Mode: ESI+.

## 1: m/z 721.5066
58.0654,999 (C3H8N+)
59.0606,801 (C2H7N2+)
60.0810,228 (C3H10N+)
495.2648,21
What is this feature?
Best ion formula, uncertain: C44H70N2O4P+. Another ion of the same compound would help confirm this. It comes off at 672 s.

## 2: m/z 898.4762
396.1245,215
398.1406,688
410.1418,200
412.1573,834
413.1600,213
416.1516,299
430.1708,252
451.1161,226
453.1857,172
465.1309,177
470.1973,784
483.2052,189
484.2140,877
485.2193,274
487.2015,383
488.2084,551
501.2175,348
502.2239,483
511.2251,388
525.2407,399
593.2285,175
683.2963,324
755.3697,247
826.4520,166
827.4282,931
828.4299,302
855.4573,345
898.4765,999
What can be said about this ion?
Formula: undetermined. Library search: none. It comes off at 669 s.

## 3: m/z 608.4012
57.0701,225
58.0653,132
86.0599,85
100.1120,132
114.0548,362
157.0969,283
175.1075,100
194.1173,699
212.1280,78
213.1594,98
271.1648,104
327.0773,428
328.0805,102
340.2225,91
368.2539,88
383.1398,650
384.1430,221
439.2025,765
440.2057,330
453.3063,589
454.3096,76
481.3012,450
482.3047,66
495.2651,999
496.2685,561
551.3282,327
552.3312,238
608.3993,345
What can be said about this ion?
Ion formula C31H54N5O7+; adduct and structure open. It comes off at 671 s.

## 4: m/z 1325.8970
327.0770,66 (C18H16O4P+)
383.1397,208 (C22H24O4P+)
439.2023,471 (C26H32O4P+)
440.2058,43
495.2649,999 (C30H40O4P+)
496.2682,100
551.3278,478
552.3313,54
607.3899,338
608.3926,38
663.4518,278
664.4552,35
What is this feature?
[2M+H]+ of C42H63O4P, probably Tris(2,4-di-tert-butylphenyl)phosphate, CC(C)(C)c1ccc(OP(=O)(Oc2ccc(C(C)(C)C)cc2C(C)(C)C)Oc2ccc(C(C)(C)C)cc2C(C)(C)C)c(C(C)(C)C)c1. Class: Organic phosphoric acids and derivatives. Another ion of the same compound would help confirm this. It comes off at 675 s.

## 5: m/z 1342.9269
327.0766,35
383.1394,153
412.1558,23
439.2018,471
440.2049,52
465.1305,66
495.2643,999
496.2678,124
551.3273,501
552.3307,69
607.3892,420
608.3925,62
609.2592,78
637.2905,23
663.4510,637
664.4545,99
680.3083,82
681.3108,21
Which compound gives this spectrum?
Best ion formula, uncertain: C84H130NO8P2+. Another ion of the same compound would help confirm this. It comes off at 673 s.

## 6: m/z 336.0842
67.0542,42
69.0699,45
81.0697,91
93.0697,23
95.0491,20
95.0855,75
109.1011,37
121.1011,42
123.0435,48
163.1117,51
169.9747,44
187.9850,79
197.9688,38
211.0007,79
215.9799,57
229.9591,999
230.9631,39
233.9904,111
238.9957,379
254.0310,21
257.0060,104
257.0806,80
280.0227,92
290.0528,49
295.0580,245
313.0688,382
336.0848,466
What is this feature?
Small ions: 95.0855 C7H11+, 81.0697 C6H9+. Formula: undetermined. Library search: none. It comes off at 670 s.

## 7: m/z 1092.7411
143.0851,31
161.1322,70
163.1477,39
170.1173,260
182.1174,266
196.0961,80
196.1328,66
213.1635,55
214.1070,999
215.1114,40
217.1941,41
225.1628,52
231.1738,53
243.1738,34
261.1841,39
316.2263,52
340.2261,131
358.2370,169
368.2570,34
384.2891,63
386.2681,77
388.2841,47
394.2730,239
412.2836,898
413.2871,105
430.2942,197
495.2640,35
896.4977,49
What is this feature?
Small ions: 170.1173 C9H16NO2+, 161.1322 C12H17+. Formula: undetermined. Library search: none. It comes off at 673 s.

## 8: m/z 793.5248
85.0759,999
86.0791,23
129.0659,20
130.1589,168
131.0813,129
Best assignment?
Small ions: 131.0813 C5H11N2O2+, 130.1589 C8H20N+, 85.0759 C4H9N2+. Formula: undetermined. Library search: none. It comes off at 674 s.

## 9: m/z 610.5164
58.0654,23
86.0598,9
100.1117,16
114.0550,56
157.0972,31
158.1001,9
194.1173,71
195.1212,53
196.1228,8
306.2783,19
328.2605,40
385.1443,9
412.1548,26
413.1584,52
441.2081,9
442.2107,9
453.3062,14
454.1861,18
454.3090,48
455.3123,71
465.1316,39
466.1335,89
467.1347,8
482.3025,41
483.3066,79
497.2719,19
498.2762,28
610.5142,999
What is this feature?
Ion formula C38H69NNaO3+; adduct and structure open. Another ion of the same compound would help confirm this. It comes off at 681 s.

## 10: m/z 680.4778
57.0701,90 (C4H9+ from *C(C)(C)C)
327.0770,54 (C18H16O4P+)
364.0704,25
383.1400,207 (C22H24O4P+)
384.1435,22
412.1561,67
421.1410,25
438.1434,42
439.2024,505 (C26H32O4P+)
440.2043,80
447.1180,21
465.1311,186
466.1329,23
495.2652,999 (C30H40O4P+)
496.2685,174
551.3282,470 (C34H48O4P+)
552.3314,96
607.3901,382 (C38H56O4P+)
608.3936,84
609.2606,151
610.2637,43
637.2922,43
663.4523,291 (C42H64O4P+)
664.4557,77
Best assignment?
[M+NH4]+ of C42H63O4P, probably Tris(2,4-di-tert-butylphenyl)phosphate, CC(C)(C)c1ccc(OP(=O)(Oc2ccc(C(C)(C)C)cc2C(C)(C)C)Oc2ccc(C(C)(C)C)cc2C(C)(C)C)c(C(C)(C)C)c1. It comes off at 673 s.
Possible structures for C42H63O4P [M+NH4]+ (probability): Tris(2,4-di-tert-butylphenyl)phosphate, CC(C)(C)c1ccc(OP(=O)(Oc2ccc(C(C)(C)C)cc2C(C)(C)C)Oc2ccc(C(C)(C)C)cc2C(C)(C)C)c(C(C)(C)C)c1: 0.85; something else: 0.15

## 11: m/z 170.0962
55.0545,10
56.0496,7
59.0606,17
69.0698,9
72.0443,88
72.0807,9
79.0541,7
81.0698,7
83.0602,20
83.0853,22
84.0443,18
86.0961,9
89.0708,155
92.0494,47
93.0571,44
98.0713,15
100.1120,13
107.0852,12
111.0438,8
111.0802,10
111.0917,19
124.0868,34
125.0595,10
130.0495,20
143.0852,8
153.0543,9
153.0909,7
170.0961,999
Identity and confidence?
Ion formula C12H12N+; adduct and structure open. It comes off at 675 s.

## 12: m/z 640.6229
56.0498,29
57.0702,117 (C4H9+)
60.0446,999 (C2H6NO+)
67.0543,24
69.0698,56 (C5H9+)
71.0855,93 (C5H11+)
74.0600,26
81.0697,95 (C6H9+)
83.0854,61 (C6H11+)
85.1010,57 (C6H13+)
93.0701,26
95.0855,90 (C7H11+)
97.1010,59 (C7H13+)
109.1011,65 (C8H13+)
252.2681,80 (C17H34N+)
264.2680,480 (C18H34N+)
265.2505,148
270.2787,29
282.2784,633 (C18H36NO+)
283.2833,59
300.2892,396 (C18H38NO2+)
301.2926,69
318.2993,132 (C18H40NO3+)
340.3571,191 (C22H46NO+)
604.6013,82 (C40H78NO2+)
622.6108,529 (C40H80NO3+)
623.6119,190
640.6187,66 (C40H82NO4+ precursor)
Annotation?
A weak lead: Cer 40:0;O3, C40H81NO4, [M+H]+. It comes off at 668 s.

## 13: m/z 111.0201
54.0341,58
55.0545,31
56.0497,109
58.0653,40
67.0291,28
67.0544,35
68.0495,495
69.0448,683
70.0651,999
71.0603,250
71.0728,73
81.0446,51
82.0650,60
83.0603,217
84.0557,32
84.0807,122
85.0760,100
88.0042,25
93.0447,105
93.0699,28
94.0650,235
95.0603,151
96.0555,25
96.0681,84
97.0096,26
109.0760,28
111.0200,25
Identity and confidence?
Formula: undetermined. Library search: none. It comes off at 676 s.

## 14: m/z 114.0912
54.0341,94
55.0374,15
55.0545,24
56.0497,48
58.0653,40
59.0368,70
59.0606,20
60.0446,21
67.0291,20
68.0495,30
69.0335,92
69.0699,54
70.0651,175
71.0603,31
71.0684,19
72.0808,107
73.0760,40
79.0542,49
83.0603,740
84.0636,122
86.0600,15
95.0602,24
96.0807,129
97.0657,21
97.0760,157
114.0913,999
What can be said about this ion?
Likely formula C6H11NO ([M+H]+, ion C6H12NO+). It comes off at 677 s.

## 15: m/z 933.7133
67.0543,63 (C5H7+)
69.0699,31 (C5H9+)
69.9509,25
79.0541,25 (C6H7+)
81.0698,83 (C6H9+)
83.0854,36 (C6H11+)
93.0697,47 (C7H9+)
95.0855,81 (C7H11+)
97.1012,30 (C7H13+)
107.0854,35 (C8H11+)
109.1009,51 (C8H13+)
121.1009,29 (C9H13+)
135.1168,25 (C10H15+)
149.1324,22 (C11H17+)
277.2159,28 (C18H29O2+)
317.2076,119 (C18H30NaO3+)
333.2034,23 (C18H30NaO4+)
335.2184,167 (C18H32NaO4+)
375.2498,24 (C21H36NaO4+)
581.4531,22 (C36H62NaO4+)
615.4963,25
637.4789,101 (C39H66NaO5+)
639.4940,25 (C39H68NaO5+)
651.4578,75 (C39H64NaO6+)
652.4642,25
653.4724,217 (C39H66NaO6+)
654.4742,45
933.7128,999 (C57H98NaO8+ precursor)
Best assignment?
Best ion formula, uncertain: C57H98NaO8+. It comes off at 668 s.

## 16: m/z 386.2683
81.0697,37
95.0854,80 (C7H11+)
107.0854,46 (C8H11+)
109.1010,30
119.0854,68 (C9H11+)
121.1011,49 (C9H13+)
135.1168,55 (C10H15+)
145.1010,42 (C11H13+)
147.1166,53 (C11H15+)
170.1173,450 (C9H16NO2+)
171.1205,29
173.1323,308 (C13H17+)
175.1480,104 (C13H19+)
182.1172,70 (C10H16NO2+)
189.1635,70 (C14H21+)
191.1792,136 (C14H23+)
196.0964,86 (C10H14NO3+)
196.1331,261 (C11H18NO2+)
199.1480,85 (C15H19+)
210.1478,28
214.1071,999
215.1104,61
217.1589,40 (C15H21O+)
311.1877,57
358.2740,56 (C23H36NO2+)
368.2578,496 (C24H34NO2+)
369.2611,87
386.2682,706 (C24H36NO3+ precursor)
Which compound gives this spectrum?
Likely formula C24H35NO3 ([M+H]+, ion C24H36NO3+). It comes off at 681 s.

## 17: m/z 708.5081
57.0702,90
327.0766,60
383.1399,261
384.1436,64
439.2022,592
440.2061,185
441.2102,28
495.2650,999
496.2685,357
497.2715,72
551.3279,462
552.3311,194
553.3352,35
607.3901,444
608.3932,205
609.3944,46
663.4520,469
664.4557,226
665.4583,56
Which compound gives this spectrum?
Neutral losses: C2H7N to 663.4520. Small ions: 57.0702 C4H9+. Formula candidates: C46H66N3O3+, score 0.10. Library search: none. It comes off at 670 s.

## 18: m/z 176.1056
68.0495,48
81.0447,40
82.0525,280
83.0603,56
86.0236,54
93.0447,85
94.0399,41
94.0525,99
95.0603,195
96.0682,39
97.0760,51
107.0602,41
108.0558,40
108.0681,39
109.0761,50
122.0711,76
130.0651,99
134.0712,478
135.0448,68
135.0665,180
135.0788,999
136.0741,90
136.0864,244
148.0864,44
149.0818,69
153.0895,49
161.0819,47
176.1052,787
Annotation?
Small ions: 149.0818 C7H9N4+, 136.0864 C7H10N3+, 135.0665 C6H7N4+, 134.0712 C7H8N3+, 130.0651 C9H8N+, 122.0711 C6H8N3+. Formula: undetermined. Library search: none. It comes off at 678 s.

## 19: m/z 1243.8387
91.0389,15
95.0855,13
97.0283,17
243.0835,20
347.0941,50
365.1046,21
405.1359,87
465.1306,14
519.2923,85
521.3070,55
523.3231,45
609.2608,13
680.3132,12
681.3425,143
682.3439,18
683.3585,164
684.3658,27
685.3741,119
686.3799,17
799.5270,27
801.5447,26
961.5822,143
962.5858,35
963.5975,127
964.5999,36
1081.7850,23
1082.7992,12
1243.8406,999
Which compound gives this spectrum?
Neutral losses: C6H10O5 to 1081.7850. Small ions: 97.0283 C5H5O2+, 95.0855 C7H11+, 91.0389 C3H7O3+. Formula: undetermined. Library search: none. It comes off at 667 s.

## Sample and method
Instrument: Q Exactive
Method: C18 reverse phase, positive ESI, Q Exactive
Run type: pooled QC
Title: Chemical and Genetic Fungal Diversity
